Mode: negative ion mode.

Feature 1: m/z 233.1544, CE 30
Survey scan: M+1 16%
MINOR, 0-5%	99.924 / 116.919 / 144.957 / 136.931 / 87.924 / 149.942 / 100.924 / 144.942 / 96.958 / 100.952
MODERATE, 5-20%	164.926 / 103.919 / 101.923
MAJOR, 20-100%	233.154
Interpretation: Reads as inorganic or metal-containing ion. (p = 0.80). Retention 31.7 min.

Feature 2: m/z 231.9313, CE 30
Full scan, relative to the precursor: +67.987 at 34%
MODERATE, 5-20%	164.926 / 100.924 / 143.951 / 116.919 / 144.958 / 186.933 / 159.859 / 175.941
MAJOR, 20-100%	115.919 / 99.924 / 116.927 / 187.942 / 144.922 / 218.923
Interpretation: Reads as inorganic or metal-containing ion. (p = 0.80). Retention 31.7 min.

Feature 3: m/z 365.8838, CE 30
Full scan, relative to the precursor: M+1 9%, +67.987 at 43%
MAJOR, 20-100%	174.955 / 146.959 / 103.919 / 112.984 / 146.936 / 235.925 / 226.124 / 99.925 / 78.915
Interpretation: Reads as inorganic or metal-containing ion. (p = 0.80). Retention 31.7 min.

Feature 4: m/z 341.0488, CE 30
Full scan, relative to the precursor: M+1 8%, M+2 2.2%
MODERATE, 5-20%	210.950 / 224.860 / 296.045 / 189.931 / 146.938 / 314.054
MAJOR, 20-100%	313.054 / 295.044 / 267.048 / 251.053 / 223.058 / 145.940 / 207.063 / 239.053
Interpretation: Losses from the precursor: CO to 313.054, CH2O2 to 295.044, C2H2O3 to 267.048. Retention 31.8 min.

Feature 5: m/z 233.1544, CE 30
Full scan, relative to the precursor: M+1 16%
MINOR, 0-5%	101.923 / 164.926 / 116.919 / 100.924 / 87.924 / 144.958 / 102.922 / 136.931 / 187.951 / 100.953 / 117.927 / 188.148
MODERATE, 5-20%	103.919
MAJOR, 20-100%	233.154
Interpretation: Reads as inorganic or metal-containing ion. (p = 0.80). Retention 32.0 min.

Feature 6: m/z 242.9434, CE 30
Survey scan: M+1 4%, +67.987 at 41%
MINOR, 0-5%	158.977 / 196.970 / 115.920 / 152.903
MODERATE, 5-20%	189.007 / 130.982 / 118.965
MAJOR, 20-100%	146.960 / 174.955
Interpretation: Reads as inorganic or metal-containing ion. This scan alone may not settle the call. (p = 0.78). Retention 32.0 min.

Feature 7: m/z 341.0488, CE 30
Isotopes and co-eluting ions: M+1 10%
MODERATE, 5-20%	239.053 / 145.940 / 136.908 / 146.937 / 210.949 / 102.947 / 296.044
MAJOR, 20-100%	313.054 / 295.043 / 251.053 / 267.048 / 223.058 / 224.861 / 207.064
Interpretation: Candidate ion formulas, none certain: C10H17N2O7S2-, score 0.30. Losses from the precursor: CO to 313.054, CH2O2 to 295.043, C2H2O3 to 267.048. Retention 32.1 min.

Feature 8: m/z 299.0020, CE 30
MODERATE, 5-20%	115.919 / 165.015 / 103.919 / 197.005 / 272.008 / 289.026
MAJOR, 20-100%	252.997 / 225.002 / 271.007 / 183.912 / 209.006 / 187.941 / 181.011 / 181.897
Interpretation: Losses from the precursor: CO to 271.007, CH2O2 to 252.997, C2H2O3 to 225.002. Retention 32.1 min.

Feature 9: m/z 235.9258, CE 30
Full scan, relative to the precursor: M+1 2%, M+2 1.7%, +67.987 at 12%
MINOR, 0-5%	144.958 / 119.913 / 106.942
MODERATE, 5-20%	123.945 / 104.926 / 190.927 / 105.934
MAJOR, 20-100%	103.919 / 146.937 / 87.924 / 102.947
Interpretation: Reads as inorganic or metal-containing ion. (p = 0.80). Retention 32.1 min.

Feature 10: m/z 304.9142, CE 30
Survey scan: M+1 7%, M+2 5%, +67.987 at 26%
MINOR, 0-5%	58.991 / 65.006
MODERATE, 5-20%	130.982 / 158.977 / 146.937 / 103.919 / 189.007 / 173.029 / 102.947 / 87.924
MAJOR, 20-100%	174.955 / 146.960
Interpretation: Reads as inorganic or metal-containing ion. (p = 0.80). Retention 32.2 min.

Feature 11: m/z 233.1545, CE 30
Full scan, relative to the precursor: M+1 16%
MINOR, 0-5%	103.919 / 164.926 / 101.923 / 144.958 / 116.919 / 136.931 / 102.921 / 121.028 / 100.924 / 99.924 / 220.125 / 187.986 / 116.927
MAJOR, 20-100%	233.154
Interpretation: Reads as inorganic or metal-containing ion. (p = 0.80). Retention 32.3 min.

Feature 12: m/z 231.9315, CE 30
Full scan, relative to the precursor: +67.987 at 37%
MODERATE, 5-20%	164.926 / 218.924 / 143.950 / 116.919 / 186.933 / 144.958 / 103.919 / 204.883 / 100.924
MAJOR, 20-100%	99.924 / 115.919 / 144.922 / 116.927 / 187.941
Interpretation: Reads as inorganic or metal-containing ion. (p = 0.80). Retention 32.3 min.

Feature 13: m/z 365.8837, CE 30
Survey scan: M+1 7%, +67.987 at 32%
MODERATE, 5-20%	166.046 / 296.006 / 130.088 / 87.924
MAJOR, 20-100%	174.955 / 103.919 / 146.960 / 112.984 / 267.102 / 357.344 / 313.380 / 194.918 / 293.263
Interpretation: Reads as inorganic or metal-containing ion. This scan alone may not settle the call. (p = 0.78). Retention 32.3 min.

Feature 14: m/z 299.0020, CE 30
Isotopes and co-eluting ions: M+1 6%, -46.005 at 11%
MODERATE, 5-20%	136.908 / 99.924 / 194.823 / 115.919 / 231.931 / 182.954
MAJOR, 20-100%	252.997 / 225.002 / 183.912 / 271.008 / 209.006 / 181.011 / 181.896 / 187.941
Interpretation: Losses from the precursor: CO to 271.008, CH2O2 to 252.997, C2H2O3 to 225.002. Retention 32.3 min.

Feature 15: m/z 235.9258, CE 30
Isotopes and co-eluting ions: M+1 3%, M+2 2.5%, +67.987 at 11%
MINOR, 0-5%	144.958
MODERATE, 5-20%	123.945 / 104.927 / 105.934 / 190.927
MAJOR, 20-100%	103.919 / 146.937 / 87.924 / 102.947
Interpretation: Reads as inorganic or metal-containing ion. (p = 0.80). Retention 32.4 min.

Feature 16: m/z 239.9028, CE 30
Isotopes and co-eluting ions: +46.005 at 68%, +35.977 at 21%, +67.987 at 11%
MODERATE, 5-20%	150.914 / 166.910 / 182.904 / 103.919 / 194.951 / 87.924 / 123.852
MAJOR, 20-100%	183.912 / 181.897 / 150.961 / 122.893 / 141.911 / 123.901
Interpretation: Reads as inorganic or metal-containing ion. (p = 0.80). Retention 32.4 min.

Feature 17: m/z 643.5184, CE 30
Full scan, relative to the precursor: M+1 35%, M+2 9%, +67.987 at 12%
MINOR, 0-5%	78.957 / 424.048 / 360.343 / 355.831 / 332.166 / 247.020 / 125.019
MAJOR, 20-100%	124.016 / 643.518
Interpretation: Ion formula probably C36H72N2O5P-. Another ion of the same compound would help confirm this. Retention 32.4 min.

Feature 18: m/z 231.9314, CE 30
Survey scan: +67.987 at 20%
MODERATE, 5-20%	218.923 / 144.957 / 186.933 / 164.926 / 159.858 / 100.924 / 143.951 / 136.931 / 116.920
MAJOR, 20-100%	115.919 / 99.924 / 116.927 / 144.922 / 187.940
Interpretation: Reads as inorganic or metal-containing ion. (p = 0.80). Retention 32.6 min.

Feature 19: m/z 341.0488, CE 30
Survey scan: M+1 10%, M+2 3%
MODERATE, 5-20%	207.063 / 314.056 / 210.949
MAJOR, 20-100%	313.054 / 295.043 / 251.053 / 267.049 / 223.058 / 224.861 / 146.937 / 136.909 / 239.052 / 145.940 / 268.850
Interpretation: Losses from the precursor: CO to 313.054, C2H2O3 to 267.049. Retention 32.6 min.

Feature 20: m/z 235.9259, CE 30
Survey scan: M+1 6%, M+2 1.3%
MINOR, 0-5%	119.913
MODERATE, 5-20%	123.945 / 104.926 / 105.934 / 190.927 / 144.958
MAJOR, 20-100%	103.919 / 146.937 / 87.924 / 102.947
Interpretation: Reads as inorganic or metal-containing ion. (p = 0.80). Retention 32.6 min.

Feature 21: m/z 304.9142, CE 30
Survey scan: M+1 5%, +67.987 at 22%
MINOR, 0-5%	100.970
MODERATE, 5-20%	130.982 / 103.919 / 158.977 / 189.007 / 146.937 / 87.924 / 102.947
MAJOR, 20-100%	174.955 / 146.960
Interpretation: Reads as inorganic or metal-containing ion. (p = 0.80). Retention 32.7 min.

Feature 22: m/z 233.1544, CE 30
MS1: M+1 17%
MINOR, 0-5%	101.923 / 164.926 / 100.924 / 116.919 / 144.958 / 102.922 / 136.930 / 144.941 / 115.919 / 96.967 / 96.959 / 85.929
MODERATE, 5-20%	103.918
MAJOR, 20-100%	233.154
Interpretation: Reads as inorganic or metal-containing ion. (p = 0.80). Retention 32.8 min.

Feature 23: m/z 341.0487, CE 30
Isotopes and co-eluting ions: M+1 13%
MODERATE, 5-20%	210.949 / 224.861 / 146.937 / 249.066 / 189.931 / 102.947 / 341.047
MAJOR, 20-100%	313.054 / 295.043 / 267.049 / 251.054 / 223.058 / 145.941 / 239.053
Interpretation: Losses from the precursor: CO to 313.054, CH2O2 to 295.043, C2H2O3 to 267.049. Retention 32.8 min.

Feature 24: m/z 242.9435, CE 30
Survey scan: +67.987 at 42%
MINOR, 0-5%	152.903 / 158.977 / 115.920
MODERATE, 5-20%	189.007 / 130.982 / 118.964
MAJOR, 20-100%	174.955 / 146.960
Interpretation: Reads as inorganic or metal-containing ion. This scan alone may not settle the call. (p = 0.78). Retention 32.8 min.

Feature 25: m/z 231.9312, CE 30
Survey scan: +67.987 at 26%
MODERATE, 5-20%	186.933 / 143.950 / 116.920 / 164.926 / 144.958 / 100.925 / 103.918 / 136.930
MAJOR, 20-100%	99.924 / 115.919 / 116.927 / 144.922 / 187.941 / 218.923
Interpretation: Reads as inorganic or metal-containing ion. (p = 0.80). Retention 32.8 min.

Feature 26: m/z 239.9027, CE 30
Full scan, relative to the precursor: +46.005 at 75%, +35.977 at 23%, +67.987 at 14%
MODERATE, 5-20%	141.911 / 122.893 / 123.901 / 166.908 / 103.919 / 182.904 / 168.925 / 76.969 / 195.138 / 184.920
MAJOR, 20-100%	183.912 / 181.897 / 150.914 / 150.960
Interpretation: Reads as inorganic or metal-containing ion. (p = 0.80). Retention 32.9 min.

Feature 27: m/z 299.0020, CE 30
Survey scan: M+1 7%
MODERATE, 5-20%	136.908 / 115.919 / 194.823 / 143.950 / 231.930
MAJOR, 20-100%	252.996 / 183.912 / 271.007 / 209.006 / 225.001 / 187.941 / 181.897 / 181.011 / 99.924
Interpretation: Losses from the precursor: CO to 271.007, CH2O2 to 252.996. Retention 32.9 min.

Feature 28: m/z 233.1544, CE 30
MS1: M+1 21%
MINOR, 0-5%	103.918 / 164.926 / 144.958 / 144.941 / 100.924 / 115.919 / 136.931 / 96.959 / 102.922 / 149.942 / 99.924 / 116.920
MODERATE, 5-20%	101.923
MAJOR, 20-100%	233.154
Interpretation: Reads as inorganic or metal-containing ion. (p = 0.80). Retention 33.1 min.

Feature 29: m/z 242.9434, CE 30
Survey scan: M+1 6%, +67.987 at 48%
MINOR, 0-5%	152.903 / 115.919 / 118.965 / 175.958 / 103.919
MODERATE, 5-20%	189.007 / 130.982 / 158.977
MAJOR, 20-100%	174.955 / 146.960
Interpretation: Reads as inorganic or metal-containing ion. This scan alone may not settle the call. (p = 0.78). Retention 33.1 min.

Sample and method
Source given for the study: Reticulitermes speratus
MS platform: Q Exactive
Sample metadata: isolate: SQMC_MT552; sex: female; organism: Reticulitermes speratus; tissue: Secondary queen midgut content
